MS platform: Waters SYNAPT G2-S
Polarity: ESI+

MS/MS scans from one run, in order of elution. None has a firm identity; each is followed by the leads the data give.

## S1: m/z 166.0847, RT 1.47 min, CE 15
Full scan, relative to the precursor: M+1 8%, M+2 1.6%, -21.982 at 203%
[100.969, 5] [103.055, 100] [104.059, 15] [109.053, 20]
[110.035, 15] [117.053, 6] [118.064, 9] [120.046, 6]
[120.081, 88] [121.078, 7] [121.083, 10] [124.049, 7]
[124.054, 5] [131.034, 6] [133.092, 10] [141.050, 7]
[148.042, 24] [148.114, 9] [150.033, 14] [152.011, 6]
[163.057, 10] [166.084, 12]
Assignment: Composition C9H12NO2+; not identified further. This scan alone may not settle the call.
Annotated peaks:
- 120.081 C8H10N+ (CH2O2 lost)
- 120.046 C7H6NO+ (C2H6O lost)
- 118.064 C8H8N+ (CH4O2 lost)
- 103.055 C8H7+ (CH5NO2 lost)

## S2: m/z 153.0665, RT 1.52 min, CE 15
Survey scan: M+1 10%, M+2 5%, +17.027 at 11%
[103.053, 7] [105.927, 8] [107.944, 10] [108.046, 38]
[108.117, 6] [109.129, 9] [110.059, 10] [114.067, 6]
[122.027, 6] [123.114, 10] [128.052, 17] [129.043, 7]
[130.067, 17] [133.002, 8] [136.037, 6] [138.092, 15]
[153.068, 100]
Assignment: Composition C7H9N2O2+; not identified further. This scan alone may not settle the call.

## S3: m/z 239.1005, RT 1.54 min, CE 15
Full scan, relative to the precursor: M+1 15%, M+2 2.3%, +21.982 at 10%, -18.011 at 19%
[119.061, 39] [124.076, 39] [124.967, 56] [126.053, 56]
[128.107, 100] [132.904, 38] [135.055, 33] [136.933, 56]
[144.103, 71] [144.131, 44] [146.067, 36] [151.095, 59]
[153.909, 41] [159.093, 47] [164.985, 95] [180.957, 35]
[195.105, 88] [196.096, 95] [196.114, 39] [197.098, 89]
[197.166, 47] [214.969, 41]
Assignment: Tentative composition C11H15N2O4+. This ion alone may not settle the call. Some main peaks are unassigned, so the spectrum may be mixed.

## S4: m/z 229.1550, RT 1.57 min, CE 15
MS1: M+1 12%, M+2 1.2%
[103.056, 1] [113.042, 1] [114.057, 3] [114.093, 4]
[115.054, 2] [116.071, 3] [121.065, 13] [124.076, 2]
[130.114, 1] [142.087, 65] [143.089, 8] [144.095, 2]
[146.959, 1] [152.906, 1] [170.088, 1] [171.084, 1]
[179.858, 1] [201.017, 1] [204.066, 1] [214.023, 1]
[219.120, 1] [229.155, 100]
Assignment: [M]+ of C11H21N2O3; best candidate, uncertain: Tmap, CC(C(=O)N1CCCC1C(=O)[O-])[N+](C)(C)C.
Annotated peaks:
- 229.155 C11H21N2O3+ (precursor)
- 142.087 C7H12NO2+ (C4H9NO lost)
- 121.065 C8H9O+ (C3H12N2O2 lost)
- 116.071 C5H10NO2+ (C6H11NO lost)
- 114.093 C6H12NO+ (C5H9NO2 lost)
Candidates, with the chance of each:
- Tmap, CC(C(=O)N1CCCC1C(=O)[O-])[N+](C)(C)C as [M]+, p=65%
- C[N+](C)(C)CCC(=O)N1CCCC1C(=O)O as [M]+ (in silico), p=3%
- not listed, p=32%

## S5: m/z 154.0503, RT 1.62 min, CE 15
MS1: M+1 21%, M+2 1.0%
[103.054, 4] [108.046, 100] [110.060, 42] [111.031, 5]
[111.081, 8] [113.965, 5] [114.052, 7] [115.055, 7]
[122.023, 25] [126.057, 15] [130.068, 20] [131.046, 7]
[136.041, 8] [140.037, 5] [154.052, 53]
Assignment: Tentatively 1-Methyl-6-oxo-1,6-dihydropyridine-3-carboxylic acid, Cn1cc(C(=O)O)ccc1=O or a related isomer (C7H7NO3, [M+H]+). Class: Pyridines and derivatives.
Annotated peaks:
- 122.023 C6H4NO2+ (CH4O lost)
- 110.060 C6H8NO+ (CO2 lost)
- 108.046 C6H6NO+ (CH2O2 lost)
Candidates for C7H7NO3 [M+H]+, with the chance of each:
- 1-Methyl-6-oxo-1,6-dihydropyridine-3-carboxylic acid, Cn1cc(C(=O)O)ccc1=O, p=47%
- not listed, p=53%

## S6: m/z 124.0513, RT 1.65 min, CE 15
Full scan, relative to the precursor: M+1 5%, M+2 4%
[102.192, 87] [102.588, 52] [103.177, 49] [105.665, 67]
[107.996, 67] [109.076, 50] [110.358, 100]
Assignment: Composition C5H6N3O+; not identified further. May be an in-source fragment. Some main peaks are unassigned, so the spectrum may be mixed.

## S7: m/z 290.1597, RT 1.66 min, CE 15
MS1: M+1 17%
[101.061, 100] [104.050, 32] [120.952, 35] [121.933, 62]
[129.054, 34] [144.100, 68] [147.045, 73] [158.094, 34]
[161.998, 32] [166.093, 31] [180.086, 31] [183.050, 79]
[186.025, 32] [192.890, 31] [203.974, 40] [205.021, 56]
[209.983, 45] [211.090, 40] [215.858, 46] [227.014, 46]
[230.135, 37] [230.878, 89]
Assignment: Tentative composition C13H24NO6+. This scan alone may not settle the call. Some main peaks are unassigned, so the spectrum may be mixed.

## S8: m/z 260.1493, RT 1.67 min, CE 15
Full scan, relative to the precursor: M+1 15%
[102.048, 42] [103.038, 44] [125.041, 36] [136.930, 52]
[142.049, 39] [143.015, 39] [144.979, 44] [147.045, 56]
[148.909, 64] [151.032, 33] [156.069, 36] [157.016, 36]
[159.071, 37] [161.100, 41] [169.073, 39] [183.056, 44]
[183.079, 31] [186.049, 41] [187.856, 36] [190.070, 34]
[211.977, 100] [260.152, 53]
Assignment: Unknown.

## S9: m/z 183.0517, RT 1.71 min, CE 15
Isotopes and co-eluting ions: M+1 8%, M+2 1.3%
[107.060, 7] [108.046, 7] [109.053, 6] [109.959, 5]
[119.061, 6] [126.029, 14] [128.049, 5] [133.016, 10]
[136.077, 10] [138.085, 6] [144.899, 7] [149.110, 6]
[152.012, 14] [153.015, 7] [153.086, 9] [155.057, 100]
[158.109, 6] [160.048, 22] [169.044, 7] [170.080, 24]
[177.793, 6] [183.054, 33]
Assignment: [M+H]+ of C6H6N4O3; best candidate, uncertain: 1-methyluric acid, Cn1c(=O)[nH]c2[nH]c(=O)[nH]c2c1=O.
Annotated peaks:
- 155.057 C5H7N4O2+ (CO lost)
- 126.029 C4H4N3O2+ (C2H3NO lost)
Candidates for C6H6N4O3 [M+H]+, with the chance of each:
- 1-methyluric acid, Cn1c(=O)[nH]c2[nH]c(=O)[nH]c2c1=O, p=57%
- 9-Methyluric acid, Cn1c(=O)[nH]c2c(=O)[nH]c(=O)[nH]c21, p=15%
- 3-methyluric acid, Cn1c(=O)[nH]c(=O)c2[nH]c(=O)[nH]c21, p=12%
- not listed, p=16%

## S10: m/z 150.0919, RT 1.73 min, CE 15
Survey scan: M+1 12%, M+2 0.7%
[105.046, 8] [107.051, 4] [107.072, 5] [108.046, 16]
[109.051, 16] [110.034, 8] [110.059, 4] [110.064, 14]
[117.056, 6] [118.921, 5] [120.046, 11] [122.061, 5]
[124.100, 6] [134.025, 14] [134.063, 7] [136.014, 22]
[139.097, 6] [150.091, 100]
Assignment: Composition C9H12NO+; not identified further. This scan alone may not settle the call.

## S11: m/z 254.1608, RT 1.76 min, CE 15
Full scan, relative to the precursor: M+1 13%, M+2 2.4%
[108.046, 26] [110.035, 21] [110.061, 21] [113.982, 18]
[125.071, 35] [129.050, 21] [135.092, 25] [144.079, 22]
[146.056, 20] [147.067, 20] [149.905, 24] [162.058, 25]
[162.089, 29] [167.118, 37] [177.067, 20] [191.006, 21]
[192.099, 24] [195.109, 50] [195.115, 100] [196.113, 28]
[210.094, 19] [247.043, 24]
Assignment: Composition C11H20N5O2+; not identified further. This scan alone may not settle the call. Some main peaks are unassigned, so the spectrum may be mixed.

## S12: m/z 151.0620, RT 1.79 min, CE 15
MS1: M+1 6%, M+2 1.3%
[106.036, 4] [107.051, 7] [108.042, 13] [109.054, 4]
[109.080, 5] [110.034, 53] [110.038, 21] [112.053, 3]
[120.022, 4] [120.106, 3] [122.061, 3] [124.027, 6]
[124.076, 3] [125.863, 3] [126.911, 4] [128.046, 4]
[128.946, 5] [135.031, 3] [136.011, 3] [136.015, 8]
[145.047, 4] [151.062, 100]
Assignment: Tentative composition C6H7N4O+.
Annotated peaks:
- 151.062 C6H7N4O+ (precursor)
- 135.031 C5H3N4O+ (CH4 lost)
- 110.034 C4H4N3O+ (C2H3N lost)
Candidates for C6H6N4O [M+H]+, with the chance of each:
- 1-Methylhypoxanthine, Cn1cnc2nc[nH]c2c1=O, p=35%
- 3-methyl-7H-purin-2-one, Cn1c(=O)ncc2[nH]cnc21, p=4%
- not listed, p=61%

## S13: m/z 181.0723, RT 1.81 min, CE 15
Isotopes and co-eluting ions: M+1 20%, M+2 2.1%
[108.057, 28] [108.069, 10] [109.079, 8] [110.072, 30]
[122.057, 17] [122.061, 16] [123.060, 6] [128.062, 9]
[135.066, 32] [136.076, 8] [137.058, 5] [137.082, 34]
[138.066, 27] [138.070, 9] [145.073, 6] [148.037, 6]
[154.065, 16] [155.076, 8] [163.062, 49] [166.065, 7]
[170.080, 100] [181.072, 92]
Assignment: Likely formula C7H8N4O2 ([M+H]+, ion C7H9N4O2+).
Annotated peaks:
- 181.072 C7H9N4O2+ (precursor)
- 163.062 C7H7N4O+ (H2O lost)
- 138.066 C6H8N3O+ (HNCO lost)
- 137.082 C6H9N4+ (CO2 lost)
- 135.066 C6H7N4+ (CH2O2 lost)
- 110.072 C5H8N3+ (C2HNO2 lost)
- 108.057 C5H6N3+ (C2H3NO2 lost)
Candidates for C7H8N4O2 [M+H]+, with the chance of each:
- Theobromine, Cn1cnc2c1c(=O)[nH]c(=O)n2C, p=22%
- not listed, p=78%

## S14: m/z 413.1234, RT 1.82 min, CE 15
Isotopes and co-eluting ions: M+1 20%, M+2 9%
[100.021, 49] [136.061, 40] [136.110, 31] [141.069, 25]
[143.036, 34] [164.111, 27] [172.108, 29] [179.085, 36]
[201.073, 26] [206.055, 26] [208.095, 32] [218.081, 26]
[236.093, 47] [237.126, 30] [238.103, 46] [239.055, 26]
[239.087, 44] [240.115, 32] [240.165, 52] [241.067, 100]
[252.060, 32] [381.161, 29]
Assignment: Likely formula C15H20N6O6S ([M+H]+, ion C15H21N6O6S+). Class: 5'-deoxyribonucleosides. This scan alone may not settle the call.
Annotated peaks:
- 241.067 C7H9N6O4+ (C8H12O2S lost)
- 218.081 C12H12NO3+ (C3H9N5O3S lost)
- 172.108 C7H14N3O2+
- 141.069 C11H9+
- 100.021 C4H6NS+
Candidates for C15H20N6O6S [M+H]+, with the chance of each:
- CC(=O)NC(CSCC1OC(n2cnc3c(N)ncnc32)C(O)C1O)C(=O)O (in silico), p=20%
- not listed, p=80%

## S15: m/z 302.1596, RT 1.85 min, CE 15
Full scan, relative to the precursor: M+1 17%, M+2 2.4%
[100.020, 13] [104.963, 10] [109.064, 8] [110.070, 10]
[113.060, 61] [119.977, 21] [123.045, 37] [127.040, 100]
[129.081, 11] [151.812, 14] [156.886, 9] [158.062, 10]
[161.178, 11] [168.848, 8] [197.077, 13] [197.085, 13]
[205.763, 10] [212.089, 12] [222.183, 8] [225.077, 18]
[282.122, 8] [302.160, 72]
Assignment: Tentative composition C14H24NO6+.
Annotated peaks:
- 302.160 C14H24NO6+ (precursor)
- 225.077 C11H13O5+ (C3H11NO lost)
- 127.040 C6H7O3+ (C8H17NO3 lost)
- 123.045 C7H7O2+ (C7H17NO4 lost)
- 113.060 C6H9O2+ (C8H15NO4 lost)
- 109.064 C7H9O+ (C7H15NO5 lost)

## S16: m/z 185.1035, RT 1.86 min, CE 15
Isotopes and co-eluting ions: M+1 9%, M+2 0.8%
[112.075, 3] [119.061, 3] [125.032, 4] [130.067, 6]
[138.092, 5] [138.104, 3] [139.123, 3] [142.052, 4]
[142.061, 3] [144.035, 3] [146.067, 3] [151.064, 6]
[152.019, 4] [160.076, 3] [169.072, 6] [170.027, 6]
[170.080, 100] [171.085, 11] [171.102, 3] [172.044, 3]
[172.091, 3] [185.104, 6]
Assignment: Likely formula C7H12N4O2 ([M+H]+, ion C7H13N4O2+). This scan alone may not settle the call.
Annotated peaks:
- 185.104 C7H13N4O2+ (precursor)
- 169.072 C6H9N4O2+ (CH4 lost)

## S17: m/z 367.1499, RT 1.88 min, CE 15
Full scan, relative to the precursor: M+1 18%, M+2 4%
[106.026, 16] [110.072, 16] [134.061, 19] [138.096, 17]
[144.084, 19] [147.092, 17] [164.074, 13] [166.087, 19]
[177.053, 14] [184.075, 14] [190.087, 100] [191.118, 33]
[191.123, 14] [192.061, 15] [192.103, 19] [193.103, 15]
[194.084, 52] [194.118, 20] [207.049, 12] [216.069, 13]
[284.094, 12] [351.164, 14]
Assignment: Tentatively 1-beta-D-Glucopyranosyl-L-tryptophan, NC(Cc1cn(C2OC(CO)C(O)C(O)C2O)c2ccccc12)C(=O)O or a related isomer (C17H22N2O7, [M+H]+). This scan alone may not settle the call.
Annotated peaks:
- 284.094 C16H14NO4+ (CH9NO3 lost)
- 207.049 C7H11O7+ (C10H12N2 lost)
- 194.118 C11H16NO2+ (C6H7NO5 lost)
- 193.103 C15H13+ (C2H10N2O7 lost)
- 192.103 C11H14NO2+ (C6H9NO5 lost)
- 191.118 C11H15N2O+ (C6H8O6 lost)
- 190.087 C11H12NO2+ (C6H11NO5 lost)
- 184.075 C12H10NO+ (C5H13NO6 lost)
- 166.087 C9H12NO2+
- 147.092 C9H11N2+
- 134.061 C8H8NO+
Candidates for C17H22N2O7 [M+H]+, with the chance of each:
- Tryptophan 2-C-mannoside, NC(Cc1c(C2OC(CO)C(O)C(O)C2O)[nH]c2ccccc12)C(=O)O, p=9%
- 1-beta-D-Glucopyranosyl-L-tryptophan, NC(Cc1cn(C2OC(CO)C(O)C(O)C2O)c2ccccc12)C(=O)O, p=5%
- not listed, p=86%

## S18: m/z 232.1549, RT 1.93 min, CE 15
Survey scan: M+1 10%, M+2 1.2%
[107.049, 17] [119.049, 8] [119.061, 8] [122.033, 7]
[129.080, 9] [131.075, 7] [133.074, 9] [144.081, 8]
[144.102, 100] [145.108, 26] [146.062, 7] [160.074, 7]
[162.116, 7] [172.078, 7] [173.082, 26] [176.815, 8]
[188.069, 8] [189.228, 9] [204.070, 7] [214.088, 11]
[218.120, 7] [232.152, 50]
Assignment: Precursor loses C3H9N to 173.082. Formula candidates: C11H22NO4+ (44% of fragment height).

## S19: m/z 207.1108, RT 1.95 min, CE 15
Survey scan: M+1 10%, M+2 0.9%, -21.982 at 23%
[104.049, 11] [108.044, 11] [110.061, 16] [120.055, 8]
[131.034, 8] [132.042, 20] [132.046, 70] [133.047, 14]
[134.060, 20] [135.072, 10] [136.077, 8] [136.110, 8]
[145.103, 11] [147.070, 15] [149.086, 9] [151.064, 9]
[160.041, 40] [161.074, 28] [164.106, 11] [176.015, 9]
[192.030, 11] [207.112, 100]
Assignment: Precursor loses HNCO to 164.106. Small ions: 110.061 C6H8NO+.

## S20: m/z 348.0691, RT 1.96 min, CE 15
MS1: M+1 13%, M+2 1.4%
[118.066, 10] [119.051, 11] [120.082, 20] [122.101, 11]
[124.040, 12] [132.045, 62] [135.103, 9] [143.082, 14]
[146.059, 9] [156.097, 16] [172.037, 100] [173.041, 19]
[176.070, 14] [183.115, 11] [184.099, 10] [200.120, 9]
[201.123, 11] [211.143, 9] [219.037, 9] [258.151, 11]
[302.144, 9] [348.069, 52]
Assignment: Likely formula C14H15NO8 ([M+Na]+, ion C14H15NNaO8+). Class: Organooxygen compounds. This scan alone may not settle the call.
Annotated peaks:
- 348.069 C14H15NNaO8+ (precursor)
- 172.037 C8H7NNaO2+ (C6H8O6 lost)
- 146.059 C9H8NO+
- 132.045 C8H6NO+
- 124.040 C6H6NO2+
- 118.066 C8H8N+

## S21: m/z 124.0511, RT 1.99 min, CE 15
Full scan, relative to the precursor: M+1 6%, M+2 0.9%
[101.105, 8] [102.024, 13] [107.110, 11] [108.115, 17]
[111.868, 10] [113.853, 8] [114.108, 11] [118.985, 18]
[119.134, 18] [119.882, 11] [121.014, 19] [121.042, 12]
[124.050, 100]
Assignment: Tentative composition C5H6N3O+. May be an in-source fragment. Some main peaks are unassigned, so the spectrum may be mixed.

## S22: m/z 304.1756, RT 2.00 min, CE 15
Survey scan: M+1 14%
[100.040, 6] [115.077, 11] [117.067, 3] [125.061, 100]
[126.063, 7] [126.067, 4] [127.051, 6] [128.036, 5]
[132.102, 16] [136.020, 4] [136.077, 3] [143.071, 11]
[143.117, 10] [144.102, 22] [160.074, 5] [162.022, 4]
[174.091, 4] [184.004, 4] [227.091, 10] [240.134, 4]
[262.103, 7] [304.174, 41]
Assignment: A weak lead: CAR 7:1;O2, C14H25NO6, [M+H]+. This scan alone may not settle the call.
Annotated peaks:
- 304.174 C14H26NO6+ (precursor)
- 227.091 C11H15O5+ (C3H11NO lost)
- 144.102 C7H14NO2+ (C7H12O4 lost)
- 143.071 C7H11O3+ (C7H15NO3 lost)
- 132.102 C6H14NO2+ (C8H12O4 lost)
- 125.061 C7H9O2+ (C7H17NO4 lost)
- 115.077 C6H11O2+ (C8H15NO4 lost)
- 100.040 C4H6NO2+
